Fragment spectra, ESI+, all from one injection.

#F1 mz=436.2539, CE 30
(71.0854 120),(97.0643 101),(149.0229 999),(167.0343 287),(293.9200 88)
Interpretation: Small ions: 97.0643 C6H9O+, 71.0854 C5H11+. No confident formula. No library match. The spectrum may be mixed. RT 10.9 min.

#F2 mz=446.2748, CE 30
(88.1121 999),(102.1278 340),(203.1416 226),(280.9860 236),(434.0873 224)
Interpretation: Small ions: 102.1278 C6H16N+, 88.1121 C5H14N+. No confident formula. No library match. The spectrum may be mixed. RT 10.9 min.

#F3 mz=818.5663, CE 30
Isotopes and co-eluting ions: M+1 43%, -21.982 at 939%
(86.0965 244) [C5H12N+],(146.9815 965) [C2H5NaO4P+],(184.0725 316),(524.9326 66),(613.5214 262) [C43H67NO+•],(635.5004 999),(759.4935 290) [C42H73NaO8P+ loss of C3H9N],(818.5710 226) [C45H82NNaO8P+ (precursor)]
Interpretation: Tentative composition C45H82NNaO8P+. Class: Glycerophospholipids. (p = 0.61). RT 10.9 min.

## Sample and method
Organism: Caenorhabditis elegans
Instrument: Thermo Orbitrap ID-X Tribrid
Sample metadata: medium: NGM plates with OP50, 51 mM NaCl; material: whole worms (day 1 adults); method: positive mode lipidomics, C18; genotype: osm-8(dr170) mutant; time: day 1 adult; chromatography: Reversed phase; Thermo Accucore Vanquish C18+ UHPLC (100 x 2.1mm, 1.5um)
Study: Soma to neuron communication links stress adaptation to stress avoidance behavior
